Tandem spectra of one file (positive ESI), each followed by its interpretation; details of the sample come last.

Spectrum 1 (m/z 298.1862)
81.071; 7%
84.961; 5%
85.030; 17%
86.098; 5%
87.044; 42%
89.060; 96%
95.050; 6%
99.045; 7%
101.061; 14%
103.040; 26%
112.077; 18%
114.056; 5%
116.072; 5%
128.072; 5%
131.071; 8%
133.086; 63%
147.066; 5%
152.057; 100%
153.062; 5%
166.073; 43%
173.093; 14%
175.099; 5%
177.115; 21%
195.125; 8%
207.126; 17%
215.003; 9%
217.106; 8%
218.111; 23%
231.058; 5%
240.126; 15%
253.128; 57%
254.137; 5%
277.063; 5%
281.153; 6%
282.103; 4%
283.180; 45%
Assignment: Mass differences fit C2H7N to 253.128. Tentative composition C12H28NO7+. A better scan would help confirm this. It comes off at 0.6 min.

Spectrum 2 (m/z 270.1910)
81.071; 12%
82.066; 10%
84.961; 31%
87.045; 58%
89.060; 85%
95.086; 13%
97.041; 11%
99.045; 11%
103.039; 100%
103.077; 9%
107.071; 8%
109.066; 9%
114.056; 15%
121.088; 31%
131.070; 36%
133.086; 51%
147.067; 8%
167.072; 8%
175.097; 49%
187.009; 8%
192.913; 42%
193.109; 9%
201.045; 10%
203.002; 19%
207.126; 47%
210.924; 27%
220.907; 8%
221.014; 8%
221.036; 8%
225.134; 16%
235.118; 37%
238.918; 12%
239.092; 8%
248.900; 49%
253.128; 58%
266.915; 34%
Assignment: Mass differences fit C2H7N to 225.134. Tentative composition C11H28NO6+. It comes off at 0.6 min.

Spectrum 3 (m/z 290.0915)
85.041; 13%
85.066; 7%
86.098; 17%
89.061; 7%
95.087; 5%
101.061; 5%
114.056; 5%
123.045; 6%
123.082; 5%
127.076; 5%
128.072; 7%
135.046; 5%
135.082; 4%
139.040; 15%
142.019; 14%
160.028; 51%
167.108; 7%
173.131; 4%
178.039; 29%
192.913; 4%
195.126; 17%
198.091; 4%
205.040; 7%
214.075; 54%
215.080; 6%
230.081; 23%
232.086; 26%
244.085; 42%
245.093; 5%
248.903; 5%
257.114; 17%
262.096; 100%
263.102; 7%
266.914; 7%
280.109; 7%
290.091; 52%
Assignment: Reads as metal adduct ion. It comes off at 0.8 min.

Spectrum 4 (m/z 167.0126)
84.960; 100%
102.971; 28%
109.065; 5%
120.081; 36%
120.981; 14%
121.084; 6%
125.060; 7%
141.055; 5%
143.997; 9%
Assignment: Reads as inorganic or metal-containing ion. A better scan would help confirm this. It comes off at 0.8 min.

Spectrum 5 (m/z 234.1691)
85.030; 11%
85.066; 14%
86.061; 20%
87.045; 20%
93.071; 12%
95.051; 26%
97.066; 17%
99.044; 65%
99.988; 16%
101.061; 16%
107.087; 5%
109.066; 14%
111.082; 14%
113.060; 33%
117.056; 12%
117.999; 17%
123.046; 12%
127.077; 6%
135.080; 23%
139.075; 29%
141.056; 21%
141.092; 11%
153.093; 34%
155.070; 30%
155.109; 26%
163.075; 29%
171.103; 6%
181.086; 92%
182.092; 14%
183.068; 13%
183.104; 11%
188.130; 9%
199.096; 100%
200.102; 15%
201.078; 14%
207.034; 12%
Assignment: Tentative composition C11H24NO4+. A better scan would help confirm this. Much of the strong signal is not assigned to this ion. It comes off at 0.8 min.

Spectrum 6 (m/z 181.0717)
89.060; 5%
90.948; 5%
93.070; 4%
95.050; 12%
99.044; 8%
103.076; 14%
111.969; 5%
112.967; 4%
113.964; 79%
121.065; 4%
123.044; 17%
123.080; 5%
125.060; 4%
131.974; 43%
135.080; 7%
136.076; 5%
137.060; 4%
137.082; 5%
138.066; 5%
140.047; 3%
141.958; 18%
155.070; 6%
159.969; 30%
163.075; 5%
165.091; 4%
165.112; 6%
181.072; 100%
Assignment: Tentative composition C7H9N4O2+. Much of the strong signal is not assigned to this ion. It comes off at 0.9 min.

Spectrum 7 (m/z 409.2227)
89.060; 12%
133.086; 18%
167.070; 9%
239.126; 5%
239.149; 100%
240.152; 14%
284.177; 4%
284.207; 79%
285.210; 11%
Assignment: Small ions: 133.086 C6H13O3+, 89.060 C4H9O2+. Often a marker: 133.086 (polyethylene glycol unit); isomers are possible. Formula: undetermined. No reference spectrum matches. It comes off at 0.9 min.

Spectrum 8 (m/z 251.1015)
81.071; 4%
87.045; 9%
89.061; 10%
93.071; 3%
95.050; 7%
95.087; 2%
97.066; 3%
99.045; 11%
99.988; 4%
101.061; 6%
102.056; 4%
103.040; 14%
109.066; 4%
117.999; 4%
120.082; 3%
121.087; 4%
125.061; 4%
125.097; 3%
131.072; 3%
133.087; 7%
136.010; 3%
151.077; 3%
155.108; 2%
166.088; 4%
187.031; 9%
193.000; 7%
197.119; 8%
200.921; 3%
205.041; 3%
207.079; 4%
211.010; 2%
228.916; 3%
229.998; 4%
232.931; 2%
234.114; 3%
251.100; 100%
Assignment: Small ions: 133.087 C6H13O3+. Often a marker: 133.087 (polyethylene glycol unit); isomers are possible. Formula: undetermined. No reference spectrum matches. It comes off at 0.9 min.

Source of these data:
Species named by the depositors: Bike
Mass spectrometer: Q Exactive
Preparation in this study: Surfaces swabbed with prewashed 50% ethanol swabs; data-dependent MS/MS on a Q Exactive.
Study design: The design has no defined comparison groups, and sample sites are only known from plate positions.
Extract: 50% ethanol swab
Material: swab of bike, helmet or lock surface
Setting: bike and helmet surfaces
Dataset: Wide MS Course Human Habitat Group 1
